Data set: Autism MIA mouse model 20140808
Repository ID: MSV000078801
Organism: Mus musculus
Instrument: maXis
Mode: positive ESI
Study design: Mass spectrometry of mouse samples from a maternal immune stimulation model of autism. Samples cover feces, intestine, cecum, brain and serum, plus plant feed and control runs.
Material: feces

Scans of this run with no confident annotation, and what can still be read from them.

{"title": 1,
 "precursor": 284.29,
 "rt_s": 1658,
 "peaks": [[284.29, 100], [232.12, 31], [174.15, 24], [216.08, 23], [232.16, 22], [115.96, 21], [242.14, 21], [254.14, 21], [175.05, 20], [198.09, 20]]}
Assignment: Ion formula probably C18H38NO+.

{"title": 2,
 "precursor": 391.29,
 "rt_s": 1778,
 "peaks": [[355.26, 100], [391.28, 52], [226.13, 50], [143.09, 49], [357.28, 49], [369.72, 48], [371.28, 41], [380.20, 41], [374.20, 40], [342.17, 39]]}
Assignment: Ion formula probably C24H39O4+.

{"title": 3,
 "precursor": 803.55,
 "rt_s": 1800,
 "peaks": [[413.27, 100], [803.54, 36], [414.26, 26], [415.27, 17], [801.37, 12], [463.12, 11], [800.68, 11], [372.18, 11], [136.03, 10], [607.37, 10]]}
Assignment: Ion formula probably C48H76NaO8+.

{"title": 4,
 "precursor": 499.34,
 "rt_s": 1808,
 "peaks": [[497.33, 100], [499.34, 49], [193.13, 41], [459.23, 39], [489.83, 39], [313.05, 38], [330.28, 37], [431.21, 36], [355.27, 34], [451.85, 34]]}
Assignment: Ion formula probably C24H52O8P+. The call may need more than this one scan.

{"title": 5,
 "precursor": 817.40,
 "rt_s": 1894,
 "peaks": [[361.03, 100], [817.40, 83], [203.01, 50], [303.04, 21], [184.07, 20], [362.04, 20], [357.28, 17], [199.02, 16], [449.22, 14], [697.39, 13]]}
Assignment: [M+Na]+ of C41H62O15; a weak lead is Betavulgaroside IV, CC1(C)CCC2(C(=O)O)CCC3(C)C(=CCC4C5(C)CCC(OC6OC(C(=O)O)C(O)C(OC(OCC(=O)O)C(O)C(=O)O)C6O)C(C)(C)C5CCC43C)C2C1 or something close to it.

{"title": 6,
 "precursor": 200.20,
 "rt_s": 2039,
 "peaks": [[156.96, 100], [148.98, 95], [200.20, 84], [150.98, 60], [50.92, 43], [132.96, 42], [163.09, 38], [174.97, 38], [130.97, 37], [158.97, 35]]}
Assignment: Ion formula probably C12H26NO+.

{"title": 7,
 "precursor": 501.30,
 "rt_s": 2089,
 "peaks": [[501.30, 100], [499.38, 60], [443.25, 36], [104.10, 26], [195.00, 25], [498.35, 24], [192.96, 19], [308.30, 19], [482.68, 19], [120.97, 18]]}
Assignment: Ion formula probably C24H47NaO7P+. This ion alone may not settle the call.

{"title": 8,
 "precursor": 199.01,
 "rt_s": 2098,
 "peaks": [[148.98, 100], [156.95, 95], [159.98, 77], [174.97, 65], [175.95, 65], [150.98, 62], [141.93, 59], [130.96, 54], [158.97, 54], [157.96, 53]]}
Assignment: Reads as inorganic or metal-containing ion.

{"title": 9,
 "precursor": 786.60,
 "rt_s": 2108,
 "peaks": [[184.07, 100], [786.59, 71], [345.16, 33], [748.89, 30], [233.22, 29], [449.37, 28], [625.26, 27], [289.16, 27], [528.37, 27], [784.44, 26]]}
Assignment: Ion formula probably C44H85NO8P+.

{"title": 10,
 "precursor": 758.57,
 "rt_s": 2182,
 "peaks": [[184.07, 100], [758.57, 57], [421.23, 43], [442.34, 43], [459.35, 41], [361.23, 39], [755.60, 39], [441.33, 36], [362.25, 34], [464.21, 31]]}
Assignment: A weak lead: PC 34:2, C42H81NO8P, [M]+.

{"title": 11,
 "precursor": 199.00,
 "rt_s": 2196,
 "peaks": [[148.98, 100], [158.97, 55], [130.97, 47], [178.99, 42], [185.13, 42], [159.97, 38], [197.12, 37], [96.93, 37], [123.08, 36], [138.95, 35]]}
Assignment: Reads as inorganic or metal-containing ion.

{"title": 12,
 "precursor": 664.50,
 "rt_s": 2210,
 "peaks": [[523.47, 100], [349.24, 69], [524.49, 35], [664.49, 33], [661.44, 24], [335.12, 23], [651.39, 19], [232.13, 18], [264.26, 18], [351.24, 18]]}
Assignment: A weak lead: PE 30:0, C35H70NO8P, [M+H]+.

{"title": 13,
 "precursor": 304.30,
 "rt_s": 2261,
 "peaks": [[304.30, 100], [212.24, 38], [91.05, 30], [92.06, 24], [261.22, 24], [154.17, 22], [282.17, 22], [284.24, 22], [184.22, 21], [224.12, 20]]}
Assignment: Ion formula probably C21H38N+.

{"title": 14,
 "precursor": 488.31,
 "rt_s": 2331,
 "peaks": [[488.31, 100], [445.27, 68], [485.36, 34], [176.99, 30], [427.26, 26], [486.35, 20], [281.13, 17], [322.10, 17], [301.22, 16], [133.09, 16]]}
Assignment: Ion formula probably C23H48NNaO6P+. The call may need more than this one scan.

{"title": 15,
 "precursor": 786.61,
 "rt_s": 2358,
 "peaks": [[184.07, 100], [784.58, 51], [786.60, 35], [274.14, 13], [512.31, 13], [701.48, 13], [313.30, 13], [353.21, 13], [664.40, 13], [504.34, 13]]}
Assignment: Ion formula probably C44H85NO8P+.

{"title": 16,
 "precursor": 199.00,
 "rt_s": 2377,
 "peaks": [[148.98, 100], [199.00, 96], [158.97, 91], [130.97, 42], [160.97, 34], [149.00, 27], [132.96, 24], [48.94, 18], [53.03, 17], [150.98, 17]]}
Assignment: Reads as inorganic or metal-containing ion.

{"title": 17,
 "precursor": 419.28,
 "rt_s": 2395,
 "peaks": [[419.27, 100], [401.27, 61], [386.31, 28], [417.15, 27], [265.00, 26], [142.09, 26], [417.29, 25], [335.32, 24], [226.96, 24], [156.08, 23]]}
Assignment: Ion formula probably C25H39O5+.

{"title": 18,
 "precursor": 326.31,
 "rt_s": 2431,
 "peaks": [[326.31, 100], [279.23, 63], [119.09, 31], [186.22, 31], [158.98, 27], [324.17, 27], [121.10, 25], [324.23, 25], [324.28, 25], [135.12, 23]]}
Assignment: Ion formula probably C20H40NO2+. This scan alone may not settle the call.

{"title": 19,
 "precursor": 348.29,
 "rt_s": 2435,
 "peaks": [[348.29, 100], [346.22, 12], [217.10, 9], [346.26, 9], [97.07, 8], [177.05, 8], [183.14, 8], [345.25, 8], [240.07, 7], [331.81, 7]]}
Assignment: Ion formula probably C20H39NNaO2+. This ion alone may not settle the call.

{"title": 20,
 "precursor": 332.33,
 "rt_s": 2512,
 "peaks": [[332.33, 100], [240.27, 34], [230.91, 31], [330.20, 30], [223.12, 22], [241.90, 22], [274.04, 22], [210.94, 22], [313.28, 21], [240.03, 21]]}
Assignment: Ion formula probably C23H42N+. This scan alone may not settle the call.

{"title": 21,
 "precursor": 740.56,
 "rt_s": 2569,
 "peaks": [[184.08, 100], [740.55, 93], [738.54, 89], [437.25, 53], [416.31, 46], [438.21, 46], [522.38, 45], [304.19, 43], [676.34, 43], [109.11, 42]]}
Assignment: A weak lead: PC O-34:4, C42H79NO7P, [M]+.

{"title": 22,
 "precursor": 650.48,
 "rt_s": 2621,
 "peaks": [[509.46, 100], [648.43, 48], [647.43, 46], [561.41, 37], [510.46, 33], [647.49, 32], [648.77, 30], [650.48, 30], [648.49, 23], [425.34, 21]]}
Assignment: A weak lead: PE 29:0, C34H68NO8P, [M+H]+.

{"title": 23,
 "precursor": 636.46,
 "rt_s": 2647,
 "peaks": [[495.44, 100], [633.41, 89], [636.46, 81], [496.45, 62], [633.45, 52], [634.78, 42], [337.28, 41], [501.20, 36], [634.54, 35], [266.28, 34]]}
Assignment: Likely the lipid PE 28:0 (C33H66NO8P, [M+H]+).

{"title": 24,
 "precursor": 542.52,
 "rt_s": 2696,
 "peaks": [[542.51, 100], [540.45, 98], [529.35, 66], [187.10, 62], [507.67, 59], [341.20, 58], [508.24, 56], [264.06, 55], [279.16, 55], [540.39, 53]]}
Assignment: Ion formula probably C33H68NO4+.

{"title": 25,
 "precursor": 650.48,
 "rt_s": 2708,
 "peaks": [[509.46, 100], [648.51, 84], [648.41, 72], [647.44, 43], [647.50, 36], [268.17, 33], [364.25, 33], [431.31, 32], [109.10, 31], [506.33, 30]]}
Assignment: Ion formula probably C34H69NO8P+.

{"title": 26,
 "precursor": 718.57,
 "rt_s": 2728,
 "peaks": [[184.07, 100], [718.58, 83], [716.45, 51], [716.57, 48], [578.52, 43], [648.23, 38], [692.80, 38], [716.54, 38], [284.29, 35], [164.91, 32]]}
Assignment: A weak lead: PC O-32:1, C40H80NO7P, [M+H]+.

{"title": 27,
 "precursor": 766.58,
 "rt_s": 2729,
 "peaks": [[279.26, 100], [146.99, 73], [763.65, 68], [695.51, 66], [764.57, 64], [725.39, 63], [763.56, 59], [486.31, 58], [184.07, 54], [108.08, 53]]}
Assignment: Ion formula probably C44H81NO7P+.

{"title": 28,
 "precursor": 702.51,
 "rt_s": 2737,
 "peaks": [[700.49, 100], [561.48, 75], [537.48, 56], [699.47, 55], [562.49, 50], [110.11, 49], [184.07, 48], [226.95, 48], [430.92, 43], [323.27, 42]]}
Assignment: Ion formula probably C38H73NO8P+.

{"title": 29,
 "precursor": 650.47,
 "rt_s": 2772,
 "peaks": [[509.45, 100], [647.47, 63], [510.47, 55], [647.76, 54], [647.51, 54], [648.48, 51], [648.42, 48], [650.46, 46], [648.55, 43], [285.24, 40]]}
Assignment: A weak lead: PE 29:0, C34H68NO8P, [M+H]+.

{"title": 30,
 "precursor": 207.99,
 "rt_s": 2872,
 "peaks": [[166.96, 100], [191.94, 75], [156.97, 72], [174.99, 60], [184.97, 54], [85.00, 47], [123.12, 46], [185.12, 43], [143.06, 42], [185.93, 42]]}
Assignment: Reads as inorganic or metal-containing ion.

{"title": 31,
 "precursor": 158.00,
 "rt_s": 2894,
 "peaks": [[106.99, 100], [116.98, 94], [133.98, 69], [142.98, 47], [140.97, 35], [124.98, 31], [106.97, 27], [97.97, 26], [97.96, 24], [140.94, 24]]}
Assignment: Reads as inorganic or metal-containing ion.

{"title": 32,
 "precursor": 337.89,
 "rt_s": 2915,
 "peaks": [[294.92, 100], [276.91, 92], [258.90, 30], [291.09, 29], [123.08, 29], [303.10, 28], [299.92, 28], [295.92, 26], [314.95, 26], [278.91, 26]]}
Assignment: Reads as inorganic or metal-containing ion.

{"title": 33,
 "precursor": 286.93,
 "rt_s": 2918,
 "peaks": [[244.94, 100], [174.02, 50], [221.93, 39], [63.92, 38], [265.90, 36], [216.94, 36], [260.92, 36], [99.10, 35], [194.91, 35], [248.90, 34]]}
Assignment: Reads as inorganic or metal-containing ion.

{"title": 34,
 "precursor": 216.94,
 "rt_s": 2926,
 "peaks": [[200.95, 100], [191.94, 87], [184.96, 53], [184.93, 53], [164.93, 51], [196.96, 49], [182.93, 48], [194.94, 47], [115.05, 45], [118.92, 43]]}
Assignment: Reads as inorganic or metal-containing ion.
